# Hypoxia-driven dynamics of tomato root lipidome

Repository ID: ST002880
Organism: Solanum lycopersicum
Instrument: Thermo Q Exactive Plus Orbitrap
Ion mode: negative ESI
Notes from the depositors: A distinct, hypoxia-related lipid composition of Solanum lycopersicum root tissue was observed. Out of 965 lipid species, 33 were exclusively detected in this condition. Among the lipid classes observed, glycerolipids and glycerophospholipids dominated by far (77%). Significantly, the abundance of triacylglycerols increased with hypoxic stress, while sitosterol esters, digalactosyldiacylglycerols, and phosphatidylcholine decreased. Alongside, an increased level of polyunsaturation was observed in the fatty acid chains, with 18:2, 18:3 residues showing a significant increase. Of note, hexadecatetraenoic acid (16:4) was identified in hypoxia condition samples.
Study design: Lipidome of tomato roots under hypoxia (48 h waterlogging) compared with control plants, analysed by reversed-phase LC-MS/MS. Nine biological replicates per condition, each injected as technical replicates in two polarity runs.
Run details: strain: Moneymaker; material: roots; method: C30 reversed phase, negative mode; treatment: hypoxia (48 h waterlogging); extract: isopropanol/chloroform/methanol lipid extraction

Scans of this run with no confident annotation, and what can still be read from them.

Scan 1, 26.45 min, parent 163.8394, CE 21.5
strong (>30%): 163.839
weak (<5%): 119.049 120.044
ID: Reads as inorganic or metal-containing ion. A better scan would help confirm this. (p = 0.78)

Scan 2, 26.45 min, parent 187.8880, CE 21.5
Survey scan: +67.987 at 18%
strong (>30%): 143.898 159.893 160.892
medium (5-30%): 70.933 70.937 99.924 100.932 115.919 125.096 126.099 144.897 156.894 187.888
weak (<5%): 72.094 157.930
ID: Reads as inorganic or metal-containing ion. (p = 0.80)

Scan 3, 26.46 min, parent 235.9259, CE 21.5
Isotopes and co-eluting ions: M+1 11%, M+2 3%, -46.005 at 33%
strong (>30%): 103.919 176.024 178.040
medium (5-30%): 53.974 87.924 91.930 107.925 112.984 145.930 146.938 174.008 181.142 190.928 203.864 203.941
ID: Reads as inorganic or metal-containing ion. (p = 0.80)

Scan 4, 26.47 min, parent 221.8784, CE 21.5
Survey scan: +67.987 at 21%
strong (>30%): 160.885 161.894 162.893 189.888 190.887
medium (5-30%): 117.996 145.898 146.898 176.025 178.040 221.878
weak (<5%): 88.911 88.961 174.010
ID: Reads as inorganic or metal-containing ion. (p = 0.80)

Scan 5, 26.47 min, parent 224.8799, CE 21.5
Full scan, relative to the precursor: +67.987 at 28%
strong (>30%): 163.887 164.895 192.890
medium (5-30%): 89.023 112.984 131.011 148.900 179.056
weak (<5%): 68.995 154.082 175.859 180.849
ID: Reads as inorganic or metal-containing ion. (p = 0.80)

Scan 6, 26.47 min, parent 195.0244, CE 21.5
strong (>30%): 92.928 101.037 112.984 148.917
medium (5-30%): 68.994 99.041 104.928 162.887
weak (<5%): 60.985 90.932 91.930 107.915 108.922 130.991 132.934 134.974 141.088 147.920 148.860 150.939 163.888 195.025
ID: Reads as inorganic or metal-containing ion. (p = 0.80) The spectrum may be mixed.

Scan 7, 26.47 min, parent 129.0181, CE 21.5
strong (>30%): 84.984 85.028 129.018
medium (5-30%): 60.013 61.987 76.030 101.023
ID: Reads as inorganic or metal-containing ion. A better scan would help confirm this. (p = 0.78) The spectrum may be mixed.

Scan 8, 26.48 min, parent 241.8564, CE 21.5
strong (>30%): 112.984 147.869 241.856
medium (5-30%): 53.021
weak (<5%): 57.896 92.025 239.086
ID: Reads as inorganic or metal-containing ion. A better scan would help confirm this. (p = 0.78)

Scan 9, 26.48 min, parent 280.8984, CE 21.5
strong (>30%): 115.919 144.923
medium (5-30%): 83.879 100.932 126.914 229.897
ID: Reads as inorganic or metal-containing ion. (p = 0.80)

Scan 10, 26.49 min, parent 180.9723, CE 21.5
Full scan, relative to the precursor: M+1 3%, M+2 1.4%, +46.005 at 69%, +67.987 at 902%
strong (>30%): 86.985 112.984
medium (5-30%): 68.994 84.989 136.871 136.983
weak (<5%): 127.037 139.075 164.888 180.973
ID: Reads as inorganic or metal-containing ion. (p = 0.80)

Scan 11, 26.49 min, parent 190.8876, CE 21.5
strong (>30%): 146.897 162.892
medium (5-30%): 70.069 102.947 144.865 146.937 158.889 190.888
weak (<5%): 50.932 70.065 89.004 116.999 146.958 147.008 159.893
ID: Reads as inorganic or metal-containing ion. (p = 0.80)

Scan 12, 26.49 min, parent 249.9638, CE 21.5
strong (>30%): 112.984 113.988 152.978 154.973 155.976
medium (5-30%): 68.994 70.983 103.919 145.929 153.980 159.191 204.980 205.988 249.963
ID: Reads as inorganic or metal-containing ion. (p = 0.80) The spectrum may be mixed.

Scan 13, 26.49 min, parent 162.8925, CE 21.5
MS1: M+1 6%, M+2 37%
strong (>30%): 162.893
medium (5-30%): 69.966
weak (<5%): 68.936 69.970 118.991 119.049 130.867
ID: Reads as inorganic or metal-containing ion. A better scan would help confirm this. (p = 0.78)

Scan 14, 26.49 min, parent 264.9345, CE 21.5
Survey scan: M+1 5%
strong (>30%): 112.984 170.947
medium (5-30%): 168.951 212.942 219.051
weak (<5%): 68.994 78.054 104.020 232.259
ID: Reads as inorganic or metal-containing ion. (p = 0.80)

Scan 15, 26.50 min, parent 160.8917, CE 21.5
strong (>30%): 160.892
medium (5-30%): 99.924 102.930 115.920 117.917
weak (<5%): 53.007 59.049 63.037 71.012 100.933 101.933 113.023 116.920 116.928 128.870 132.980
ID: Reads as inorganic or metal-containing ion. (p = 0.80) The spectrum may be mixed.

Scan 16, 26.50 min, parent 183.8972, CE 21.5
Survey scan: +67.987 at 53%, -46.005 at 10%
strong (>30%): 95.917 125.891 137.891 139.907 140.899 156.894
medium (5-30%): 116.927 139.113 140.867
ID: Reads as inorganic or metal-containing ion. (p = 0.80)

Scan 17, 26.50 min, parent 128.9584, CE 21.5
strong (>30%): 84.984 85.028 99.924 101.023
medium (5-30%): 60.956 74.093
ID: Reads as inorganic or metal-containing ion. (p = 0.80) The spectrum may be mixed.

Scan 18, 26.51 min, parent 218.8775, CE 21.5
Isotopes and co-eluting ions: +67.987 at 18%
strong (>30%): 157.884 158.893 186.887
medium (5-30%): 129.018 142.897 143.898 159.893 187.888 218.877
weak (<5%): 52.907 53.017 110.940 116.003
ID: Reads as inorganic or metal-containing ion. (p = 0.80)

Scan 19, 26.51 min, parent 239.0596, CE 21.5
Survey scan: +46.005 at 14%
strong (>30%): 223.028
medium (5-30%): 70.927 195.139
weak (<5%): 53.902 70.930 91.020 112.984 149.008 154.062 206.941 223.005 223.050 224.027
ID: Ranked ion formulas (unconfirmed): C8H15O6S-, score 0.13.

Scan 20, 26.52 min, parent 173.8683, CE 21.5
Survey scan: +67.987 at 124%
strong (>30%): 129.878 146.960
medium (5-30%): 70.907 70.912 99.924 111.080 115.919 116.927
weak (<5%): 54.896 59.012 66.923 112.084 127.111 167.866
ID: Reads as inorganic or metal-containing ion. (p = 0.80)

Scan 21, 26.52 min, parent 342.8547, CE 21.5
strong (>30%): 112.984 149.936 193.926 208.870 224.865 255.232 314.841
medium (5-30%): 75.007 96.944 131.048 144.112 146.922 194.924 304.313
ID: Reads as inorganic or metal-containing ion. (p = 0.65)

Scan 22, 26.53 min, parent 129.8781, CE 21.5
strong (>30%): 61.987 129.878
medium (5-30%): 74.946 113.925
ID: Reads as inorganic or metal-containing ion. A better scan would help confirm this. (p = 0.78)
